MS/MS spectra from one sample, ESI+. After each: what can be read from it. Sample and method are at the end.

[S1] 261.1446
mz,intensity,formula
72.081,32,C4H10N+
81.034,33,C5H5O+
84.081,64,C5H10N+
85.029,71,C4H5O2+
86.097,100,C5H12N+
98.985,76,
109.029,51,C6H5O2+
127.039,19,C6H7O3+
131.082,24,C5H11N2O2+
132.102,41,C6H14NO2+
136.076,21,C8H10NO+
143.118,43,C7H15N2O+
216.033,21,
261.144,52,C11H21N2O5+ (precursor)
Call: C11H21N2O5+; most likely C11H20N2O5 as [M+H]+. No structure assigned. RT = 21 s

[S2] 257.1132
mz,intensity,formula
86.097,9,C5H12N+
104.107,100,C5H14NO+
108.045,11,C6H6NO+
125.000,7,
125.071,38,C6H9N2O+
127.050,5,C5H7N2O2+
184.074,7,
240.087,20,C11H14NO5+ (NH3 lost)
257.113,54,C11H17N2O5+ (precursor)
Call: Tentatively 1-(beta-Ribofuranosyl)-1,4-dihydronicotinamide, NC(=O)C1=CN(C2OC(CO)C(O)C2O)C=CC1 (C11H16N2O5, [M+H]+). RT = 24 s.
Possible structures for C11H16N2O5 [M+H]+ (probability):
1-(beta-Ribofuranosyl)-1,4-dihydronicotinamide, NC(=O)C1=CN(C2OC(CO)C(O)C2O)C=CC1 61%
not listed 39%

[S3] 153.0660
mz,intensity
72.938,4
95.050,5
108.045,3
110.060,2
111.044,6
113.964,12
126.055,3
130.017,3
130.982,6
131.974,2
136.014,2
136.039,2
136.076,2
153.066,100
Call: C7H9N2O2+; most likely C7H8N2O2 as [M+H]+. No structure assigned. RT = 24 s

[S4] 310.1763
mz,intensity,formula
70.066,74,C4H8N+
98.061,24,C5H8NO+
116.071,22,C5H10NO2+
126.055,25,C6H8NO2+
132.011,4,
144.012,4,
167.118,7,C9H15N2O+
188.001,13,
190.017,8,
195.113,15,C10H15N2O2+
213.123,100,C10H17N2O3+ (C5H7NO lost)
214.127,15,
292.048,15,
310.176,44,C15H24N3O4+ (precursor)
Call: Likely Pro-Pro-Pro, O=C(O)C1CCCN1C(=O)C1CCCN1C(=O)C1CCCN1 or a close isomer (C15H23N3O4, [M+H]+). RT = 24 s.
Possible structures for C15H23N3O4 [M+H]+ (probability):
Pro-Pro-Pro, O=C(O)C1CCCN1C(=O)C1CCCN1C(=O)C1CCCN1 76%
not listed 24%

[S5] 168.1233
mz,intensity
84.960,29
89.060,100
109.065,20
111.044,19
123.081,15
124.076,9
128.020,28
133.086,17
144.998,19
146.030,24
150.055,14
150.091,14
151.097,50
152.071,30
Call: Tentatively Triethylene glycol, OCCOCCOCCO (C6H14O4, [M+NH4]+). RT = 25 s

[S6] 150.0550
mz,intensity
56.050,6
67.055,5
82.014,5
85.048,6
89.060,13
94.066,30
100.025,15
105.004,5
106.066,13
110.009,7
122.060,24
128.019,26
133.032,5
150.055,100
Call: Ion formula C8H8NO2+; adduct and structure open. RT = 25 s

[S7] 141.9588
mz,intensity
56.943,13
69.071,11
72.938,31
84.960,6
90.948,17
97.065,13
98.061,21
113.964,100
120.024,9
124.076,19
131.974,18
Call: Reads as inorganic or metal-containing ion. RT = 26 s

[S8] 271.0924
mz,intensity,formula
70.066,34,C4H8N+
72.082,14,C4H10N+
84.081,38,C5H10N+
86.097,11,C5H12N+
97.029,9,C5H5O2+
137.046,15,
139.050,100,C6H7N2O2+
140.034,11,C6H6NO3+
150.055,11,C8H8NO2+
152.071,51,C8H10NO2+
173.129,12,
175.119,17,
176.095,14,C10H12N2O+•
227.085,11,
Call: C11H15N2O6+; most likely C11H14N2O6 as [M+H]+. No structure assigned. RT = 26 s.
Possible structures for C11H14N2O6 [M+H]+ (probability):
1 Beta-ribofuranosylpyridin-4-one 3-carboxamide, NC(=O)c1cn(C2OC(CO)C(O)C2O)ccc1=O 13%
not listed 87%

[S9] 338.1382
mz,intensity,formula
60.045,16,C2H6NO+
74.061,16,C3H8NO+
98.061,35,C5H8NO+
104.053,35,C4H10NS+
110.072,42,C5H8N3+
116.071,100,C5H10NO2+
133.032,20,C5H9O2S+
143.082,81,C6H11N2O2+
150.058,63,C5H12NO2S+
161.092,83,C6H13N2O3+
189.087,69,C7H13N2O4+
192.077,23,C9H10N3O2+
209.104,57,C8H17O6+
320.127,30,
Call: [M+H]+ of C12H23N3O6S; a weak lead is Ser-Thr-Met, CSCCC(NC(=O)C(NC(=O)C(N)CO)C(C)O)C(=O)O or something close to it. Likely class: Carboxylic acids and derivatives. RT = 26 s.
Possible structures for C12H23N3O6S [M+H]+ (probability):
Ser-Thr-Met, CSCCC(NC(=O)C(NC(=O)C(N)CO)C(C)O)C(=O)O 41%
not listed 59%

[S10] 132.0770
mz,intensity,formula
72.938,4,
74.024,20,C2H4NO2+ (C2H6N2 lost)
86.097,87,
87.100,7,
88.040,13,C3H6NO2+ (CH4N2 lost)
90.056,100,C3H8NO2+ (CH2N2 lost)
132.077,67,C4H10N3O2+ (precursor)
Call: [M+H]+ of C4H9N3O2, probably Creatine, CN(CC(=O)O)C(=N)N. RT = 26 s.
Possible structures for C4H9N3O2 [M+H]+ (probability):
Creatine, CN(CC(=O)O)C(=N)N 85%
not listed 15%

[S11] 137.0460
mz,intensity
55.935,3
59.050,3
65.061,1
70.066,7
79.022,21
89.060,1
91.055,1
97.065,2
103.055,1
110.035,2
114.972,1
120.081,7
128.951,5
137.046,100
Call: Tentative composition C5H5N4O+. RT = 28 s

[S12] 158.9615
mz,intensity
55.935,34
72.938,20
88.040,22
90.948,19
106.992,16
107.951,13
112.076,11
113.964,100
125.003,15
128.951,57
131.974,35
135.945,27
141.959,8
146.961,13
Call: Reads as inorganic or metal-containing ion. RT = 28 s

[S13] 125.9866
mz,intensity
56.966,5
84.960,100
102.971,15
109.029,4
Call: Reads as calcium adduct ion (CaC3H4NO2+). RT = 29 s

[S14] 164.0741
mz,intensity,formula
56.050,32,C3H6N+
61.011,12,C2H5S+
87.027,5,C4H7S+ (C2H7NO2 lost)
104.053,47,C4H10NS+ (C2H4O2 lost)
116.071,7,C5H10NO2+ (CH4S lost)
120.081,100,
147.048,19,C6H11O2S+ (NH3 lost)
Call: Ion formula C6H14NO2S+; adduct and structure open. RT = 29 s

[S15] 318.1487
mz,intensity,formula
70.066,100,C4H8N+
86.097,24,C5H12N+
99.045,18,C5H7O2+
102.055,33,C4H8NO2+
104.053,21,C4H10NS+
109.029,12,C6H5O2+
141.055,32,C7H9O3+
144.066,15,C6H10NO3+
148.061,12,C5H10NO4+
153.102,58,C8H13N2O+
201.106,42,C9H17N2OS+
221.096,12,C8H17N2O3S+ (C5H7NO lost)
229.101,20,C10H17N2O2S+ (C3H7NO2 lost)
318.148,11,C13H24N3O4S+ (precursor)
Call: [M+H]+ of C13H23N3O4S; a weak lead is Pro-Met-Ala, CSCCC(NC(=O)C1CCCN1)C(=O)NC(C)C(=O)O or something close to it. Likely class: Carboxylic acids and derivatives. RT = 30 s.
Possible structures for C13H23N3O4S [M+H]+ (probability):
Pro-Met-Ala, CSCCC(NC(=O)C1CCCN1)C(=O)NC(C)C(=O)O 62%
not listed 38%

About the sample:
Organism listed for the study: Homo sapiens
MS platform: Q Exactive
Study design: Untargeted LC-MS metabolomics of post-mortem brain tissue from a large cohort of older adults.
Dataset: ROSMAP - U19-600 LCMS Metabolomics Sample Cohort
